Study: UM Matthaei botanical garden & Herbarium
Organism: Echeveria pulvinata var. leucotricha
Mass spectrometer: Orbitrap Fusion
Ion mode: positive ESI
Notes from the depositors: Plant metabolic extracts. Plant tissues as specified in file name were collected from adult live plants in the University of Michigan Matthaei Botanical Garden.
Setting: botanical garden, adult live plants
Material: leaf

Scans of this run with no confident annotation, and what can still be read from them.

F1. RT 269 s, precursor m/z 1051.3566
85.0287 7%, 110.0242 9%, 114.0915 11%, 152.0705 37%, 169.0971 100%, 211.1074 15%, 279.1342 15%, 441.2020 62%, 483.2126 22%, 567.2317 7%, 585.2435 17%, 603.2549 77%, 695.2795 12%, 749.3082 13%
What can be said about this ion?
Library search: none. No confident formula. Low-mass fragments fit 152.0705 C8H10NO2+, 114.0915 C6H12NO+, 110.0242 C5H4NO2+, 85.0287 C4H5O2+.

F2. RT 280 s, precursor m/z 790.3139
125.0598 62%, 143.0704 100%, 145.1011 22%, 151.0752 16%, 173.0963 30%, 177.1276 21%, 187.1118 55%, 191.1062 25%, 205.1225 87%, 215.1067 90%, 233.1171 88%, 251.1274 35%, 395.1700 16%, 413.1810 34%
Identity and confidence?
C35H52NO19+; most likely C35H48O19 as [M+NH4]+. No structure assigned. A better scan would help confirm this. Confidence 0.84.
Peaks: m/z 413.1810 C20H29O9+ | m/z 395.1700 C20H27O8+ | m/z 251.1274 C14H19O4+ | m/z 233.1171 C14H17O3+ | m/z 215.1067 C14H15O2+ | m/z 205.1225 C13H17O2+ | m/z 191.1062 C12H15O2+ | m/z 187.1118 C13H15O+ | m/z 177.1276 C12H17O+ | m/z 173.0963 C12H13O+ | m/z 151.0752 C9H11O2+ | m/z 145.1011 C11H13+ | m/z 143.0704 C7H11O3+ | m/z 125.0598 C7H9O2+

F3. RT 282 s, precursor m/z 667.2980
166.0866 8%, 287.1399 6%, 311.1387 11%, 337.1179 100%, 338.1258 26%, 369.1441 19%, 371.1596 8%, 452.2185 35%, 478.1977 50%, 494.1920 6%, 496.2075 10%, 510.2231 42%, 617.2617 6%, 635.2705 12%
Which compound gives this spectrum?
C34H43N4O10+; most likely C34H42N4O10 as [M+H]+. No structure assigned. Class: Tetrapyrroles and derivatives. Confidence 0.93.
Candidates for C34H42N4O10 [M+H]+, with the chance of each: COC(=O)C1C(=O)c2c([nH]c(CC3NC(=O)C(C)=C3CCO)c2C)C1c1[nH]c(CC2NC(=O)C(C(O)CO)=C2C)c(C)c1CCC(=O)O (in silico) (0.16) | other (0.84)
Peaks: m/z 635.2705 C33H39N4O9+ (CH4O lost) | m/z 617.2617 C33H37N4O8+ (CH6O2 lost) | m/z 510.2231 C27H32N3O7+ (C7H11NO3 lost) | m/z 496.2075 C26H30N3O7+ (C8H13NO3 lost) | m/z 494.1920 C26H28N3O7+ (C8H15NO3 lost) | m/z 478.1977 C26H28N3O6+ (C8H15NO4 lost) | m/z 452.2185 C25H30N3O5+ | m/z 369.1441 C20H21N2O5+ | m/z 338.1258 C19H18N2O4+• | m/z 287.1399 C16H19N2O3+ | m/z 166.0866 C9H12NO2+

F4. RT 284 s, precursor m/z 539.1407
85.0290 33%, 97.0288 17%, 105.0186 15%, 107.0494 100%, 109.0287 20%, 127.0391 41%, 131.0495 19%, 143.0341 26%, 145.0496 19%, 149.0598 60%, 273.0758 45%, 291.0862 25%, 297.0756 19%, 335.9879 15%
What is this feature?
Ion formula probably C24H27O14+. Confidence 0.83.
Peaks: m/z 297.0756 C17H13O5+ | m/z 291.0862 C15H15O6+ | m/z 273.0758 C15H13O5+ | m/z 149.0598 C9H9O2+ | m/z 145.0496 C6H9O4+ | m/z 143.0341 C6H7O4+ | m/z 131.0495 C9H7O+ | m/z 127.0391 C6H7O3+ | m/z 109.0287 C6H5O2+ | m/z 107.0494 C7H7O+ | m/z 105.0186 C3H5O4+ | m/z 97.0288 C5H5O2+ | m/z 85.0290 C4H5O2+

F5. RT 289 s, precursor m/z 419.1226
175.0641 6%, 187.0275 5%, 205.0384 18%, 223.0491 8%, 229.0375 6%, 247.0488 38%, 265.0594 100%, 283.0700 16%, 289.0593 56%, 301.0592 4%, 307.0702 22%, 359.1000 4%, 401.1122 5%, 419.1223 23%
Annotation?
Reads as metal adduct ion. Confidence 0.71.

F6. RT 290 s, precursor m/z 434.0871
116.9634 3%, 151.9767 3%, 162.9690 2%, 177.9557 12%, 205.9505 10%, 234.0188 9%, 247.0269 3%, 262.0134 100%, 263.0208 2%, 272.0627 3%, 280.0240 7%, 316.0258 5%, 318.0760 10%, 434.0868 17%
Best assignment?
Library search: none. Ranked ion formulas (unconfirmed): C15H20N3O10S+ (score 0.21, explains 84%).

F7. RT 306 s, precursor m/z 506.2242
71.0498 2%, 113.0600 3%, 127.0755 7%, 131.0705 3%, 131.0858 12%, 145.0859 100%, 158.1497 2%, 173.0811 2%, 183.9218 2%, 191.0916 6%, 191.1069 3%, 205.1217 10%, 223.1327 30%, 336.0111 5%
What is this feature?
Ion formula probably C22H36NO12+. This ion alone may not settle the call. Confidence 0.66.
Peaks: m/z 223.1327 C13H19O3+ | m/z 191.0916 C8H15O5+ | m/z 145.0859 C7H13O3+ | m/z 131.0858 C10H11+ | m/z 127.0755 C7H11O2+

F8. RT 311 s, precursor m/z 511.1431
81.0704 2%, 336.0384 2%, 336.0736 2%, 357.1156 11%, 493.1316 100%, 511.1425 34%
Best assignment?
Ion formula probably C21H28NaO13+. Confidence 0.64.
Peaks: m/z 511.1425 C21H28NaO13+ (precursor) | m/z 493.1316 C21H26NaO12+ (H2O lost) | m/z 357.1156 C14H22NaO9+ (C7H6O4 lost)

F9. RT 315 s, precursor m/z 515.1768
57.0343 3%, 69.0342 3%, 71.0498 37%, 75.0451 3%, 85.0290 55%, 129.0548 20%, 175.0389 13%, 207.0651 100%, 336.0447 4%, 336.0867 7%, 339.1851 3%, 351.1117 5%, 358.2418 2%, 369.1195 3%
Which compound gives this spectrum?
Ion formula probably C23H31O13+. Confidence 0.52.
Peaks: m/z 207.0651 C11H11O4+ | m/z 175.0389 C10H7O3+ | m/z 129.0548 C6H9O3+ | m/z 85.0290 C4H5O2+ | m/z 71.0498 C4H7O+

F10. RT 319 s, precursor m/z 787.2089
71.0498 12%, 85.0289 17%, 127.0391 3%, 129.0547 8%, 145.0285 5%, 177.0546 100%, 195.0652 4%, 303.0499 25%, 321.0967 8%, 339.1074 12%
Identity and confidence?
C37H39O19+; most likely C37H38O19 as [M+H]+. No structure assigned. Class: Flavonoids. Confidence 0.99.
Candidates for C37H38O19 [M+H]+, with the chance of each: COc1cc(C=CC(=O)OCC2OC(Oc3c(-c4ccc(O)c(O)c4)oc4cc(O)cc(O)c4c3=O)C(OC3OC(C)C(O)C(O)C3O)C(O)C2O)ccc1O (in silico) (0.07) | COc1cc(C=CC(=O)OC2C(COC3OC(C)C(O)C(O)C3O)OC(Oc3c(-c4ccc(O)c(O)c4)oc4cc(O)cc(O)c4c3=O)C(O)C2O)ccc1O (in silico) (0.04) | other (0.89)
Peaks: m/z 339.1074 C16H19O8+ | m/z 321.0967 C16H17O7+ | m/z 303.0499 C15H11O7+ | m/z 177.0546 C10H9O3+ | m/z 145.0285 C9H5O2+ | m/z 129.0547 C6H9O3+ | m/z 85.0289 C4H5O2+ | m/z 71.0498 C4H7O+

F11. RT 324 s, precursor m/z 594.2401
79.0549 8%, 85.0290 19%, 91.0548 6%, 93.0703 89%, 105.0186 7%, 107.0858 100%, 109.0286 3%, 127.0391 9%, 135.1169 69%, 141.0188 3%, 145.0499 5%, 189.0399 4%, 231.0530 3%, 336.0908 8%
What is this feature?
Ion formula probably C25H40NO15+. This ion alone may not settle the call. Confidence 0.58.
Peaks: m/z 145.0499 C6H9O4+ | m/z 135.1169 C10H15+ | m/z 127.0391 C6H7O3+ | m/z 107.0858 C8H11+ | m/z 105.0186 C3H5O4+ | m/z 93.0703 C7H9+ | m/z 91.0548 C7H7+ | m/z 85.0290 C4H5O2+ | m/z 79.0549 C6H7+

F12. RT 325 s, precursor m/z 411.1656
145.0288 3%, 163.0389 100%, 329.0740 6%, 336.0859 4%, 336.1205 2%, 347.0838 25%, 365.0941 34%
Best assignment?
Ion formula probably C20H27O9+. This ion alone may not settle the call. Confidence 0.55.
Peaks: m/z 163.0389 C9H7O3+

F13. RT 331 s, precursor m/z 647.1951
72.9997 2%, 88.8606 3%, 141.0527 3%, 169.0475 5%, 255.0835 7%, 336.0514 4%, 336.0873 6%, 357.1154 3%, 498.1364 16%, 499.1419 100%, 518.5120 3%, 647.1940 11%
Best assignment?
C29H36NaO15+; most likely C29H36O15 as [M+Na]+. No structure assigned. Confidence 0.87.
Peaks: m/z 647.1940 C29H36NaO15+ (precursor) | m/z 499.1419 C20H28NaO13+ (C9H8O2 lost) | m/z 169.0475 C6H10NaO4+

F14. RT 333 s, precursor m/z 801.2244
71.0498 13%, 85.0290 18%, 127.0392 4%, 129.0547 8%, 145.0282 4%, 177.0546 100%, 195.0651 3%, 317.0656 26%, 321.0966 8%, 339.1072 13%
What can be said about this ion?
[M+H]+ of C38H40O19; a weak lead is COc1cc(C=CC(=O)OCC2OC(Oc3c(-c4ccc(O)c(OC)c4)oc4cc(O)cc(O)c4c3=O)C(OC3OC(C)C(O)C(O)C3O)C(O)C2O)ccc1O or something close to it. Class: Flavonoids. Confidence 0.52.
Peaks: m/z 339.1072 C16H19O8+ | m/z 321.0966 C16H17O7+ | m/z 317.0656 C16H13O7+ | m/z 177.0546 C10H9O3+ | m/z 145.0282 C9H5O2+ | m/z 129.0547 C6H9O3+ | m/z 85.0290 C4H5O2+ | m/z 71.0498 C4H7O+

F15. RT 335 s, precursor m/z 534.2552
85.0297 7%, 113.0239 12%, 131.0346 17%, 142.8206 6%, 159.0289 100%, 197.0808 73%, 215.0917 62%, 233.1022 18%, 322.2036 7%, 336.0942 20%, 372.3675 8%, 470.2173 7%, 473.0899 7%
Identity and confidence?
C24H40NO12+; most likely C24H36O12 as [M+NH4]+. No structure assigned. Confidence 0.90.
Peaks: m/z 336.0942 C12H18NO10+ (C12H22O2 lost) | m/z 233.1022 C10H17O6+ | m/z 215.0917 C10H15O5+ | m/z 197.0808 C10H13O4+ | m/z 159.0289 C6H7O5+ | m/z 131.0346 C5H7O4+ | m/z 113.0239 C5H5O3+
